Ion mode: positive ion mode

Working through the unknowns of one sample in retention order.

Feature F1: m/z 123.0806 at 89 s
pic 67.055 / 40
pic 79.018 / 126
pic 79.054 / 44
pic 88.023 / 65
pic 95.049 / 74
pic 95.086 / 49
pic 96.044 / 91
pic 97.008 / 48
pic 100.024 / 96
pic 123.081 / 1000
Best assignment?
Ion C8H11O+, likely [M+H]+ of C8H10O; structure open.

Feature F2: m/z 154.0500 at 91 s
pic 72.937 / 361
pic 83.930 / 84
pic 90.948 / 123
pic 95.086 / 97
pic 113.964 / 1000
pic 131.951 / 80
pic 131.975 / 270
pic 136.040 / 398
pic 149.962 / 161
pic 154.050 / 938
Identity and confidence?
Ion C7H8NO3+, likely [M+H]+ of C7H7NO3; structure open. Some main peaks are unassigned, so the spectrum may be mixed.

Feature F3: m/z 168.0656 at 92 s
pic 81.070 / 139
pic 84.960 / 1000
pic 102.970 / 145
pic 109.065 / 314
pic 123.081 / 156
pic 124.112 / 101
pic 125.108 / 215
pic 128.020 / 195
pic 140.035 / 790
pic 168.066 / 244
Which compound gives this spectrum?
Ion C8H10NO3+, likely [M+H]+ of C8H9NO3; structure open. Some main peaks are unassigned, so the spectrum may be mixed.

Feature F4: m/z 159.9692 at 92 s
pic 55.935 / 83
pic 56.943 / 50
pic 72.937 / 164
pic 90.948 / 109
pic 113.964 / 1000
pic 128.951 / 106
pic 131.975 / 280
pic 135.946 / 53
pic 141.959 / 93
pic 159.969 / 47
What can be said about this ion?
Reads as inorganic or metal-containing ion.

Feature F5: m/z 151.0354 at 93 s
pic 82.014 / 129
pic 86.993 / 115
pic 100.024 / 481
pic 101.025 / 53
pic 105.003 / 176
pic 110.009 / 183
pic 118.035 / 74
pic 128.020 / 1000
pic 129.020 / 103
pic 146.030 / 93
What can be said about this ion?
Likely magnesium adduct ion: MgC5H7N2O2+.

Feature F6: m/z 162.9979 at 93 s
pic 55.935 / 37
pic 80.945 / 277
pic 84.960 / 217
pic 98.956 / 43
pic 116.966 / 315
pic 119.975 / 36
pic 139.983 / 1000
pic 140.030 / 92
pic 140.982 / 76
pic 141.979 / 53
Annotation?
Reads as inorganic or metal-containing ion.

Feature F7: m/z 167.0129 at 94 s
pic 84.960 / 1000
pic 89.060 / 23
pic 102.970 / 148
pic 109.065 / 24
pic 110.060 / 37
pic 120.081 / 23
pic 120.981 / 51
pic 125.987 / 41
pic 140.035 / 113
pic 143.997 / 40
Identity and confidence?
Likely calcium adduct ion: CaC5H7N2O2+.

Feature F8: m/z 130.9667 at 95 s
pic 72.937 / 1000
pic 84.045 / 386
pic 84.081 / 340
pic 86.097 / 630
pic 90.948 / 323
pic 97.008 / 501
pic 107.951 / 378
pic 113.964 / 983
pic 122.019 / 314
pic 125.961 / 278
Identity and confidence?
Likely iron adduct ion: FeC2H5NO2+.

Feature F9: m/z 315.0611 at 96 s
pic 64.978 / 25
pic 203.860 / 25
pic 216.123 / 64
pic 279.040 / 242
pic 280.044 / 35
pic 297.051 / 1000 [C15H9N2O5+ (H2O lost)]
pic 298.054 / 197
pic 299.054 / 25
pic 299.259 / 29
pic 315.061 / 239 [C15H11N2O6+ precursor]
Best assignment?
Ion formula probably C15H11N2O6+. The call may need more than this one scan.

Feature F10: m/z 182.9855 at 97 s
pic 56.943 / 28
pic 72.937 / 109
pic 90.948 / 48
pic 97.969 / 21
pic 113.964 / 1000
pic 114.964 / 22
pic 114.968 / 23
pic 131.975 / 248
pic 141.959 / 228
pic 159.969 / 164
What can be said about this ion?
Reads as inorganic or metal-containing ion.

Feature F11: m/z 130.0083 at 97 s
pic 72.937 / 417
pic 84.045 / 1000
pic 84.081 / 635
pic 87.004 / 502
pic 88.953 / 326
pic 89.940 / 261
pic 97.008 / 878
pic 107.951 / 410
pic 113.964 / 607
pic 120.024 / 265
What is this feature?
Unknown.

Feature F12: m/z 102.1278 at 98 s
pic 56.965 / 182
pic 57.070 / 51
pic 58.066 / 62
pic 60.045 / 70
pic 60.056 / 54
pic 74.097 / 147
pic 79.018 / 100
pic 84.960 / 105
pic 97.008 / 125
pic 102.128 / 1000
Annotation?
Ion C6H16N+, likely [M+H]+ of C6H15N; structure open.

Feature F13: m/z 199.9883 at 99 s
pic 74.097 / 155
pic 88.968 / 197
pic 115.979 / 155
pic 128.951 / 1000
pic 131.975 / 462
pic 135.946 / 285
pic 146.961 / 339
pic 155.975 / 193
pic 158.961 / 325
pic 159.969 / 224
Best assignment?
Reads as inorganic or metal-containing ion.

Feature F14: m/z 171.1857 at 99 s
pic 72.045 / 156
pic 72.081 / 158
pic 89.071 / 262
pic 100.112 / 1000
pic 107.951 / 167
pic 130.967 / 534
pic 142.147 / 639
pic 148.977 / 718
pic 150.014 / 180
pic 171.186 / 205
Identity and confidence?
Ion formula C10H23N2+; adduct and structure open. This scan alone may not settle the call. Some main peaks are unassigned, so the spectrum may be mixed.

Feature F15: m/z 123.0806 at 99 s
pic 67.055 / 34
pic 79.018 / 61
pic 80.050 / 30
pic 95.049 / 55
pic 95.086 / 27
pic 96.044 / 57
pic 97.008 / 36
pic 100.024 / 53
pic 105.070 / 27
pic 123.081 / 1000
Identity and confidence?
Ion C8H11O+, likely [M+H]+ of C8H10O; structure open.
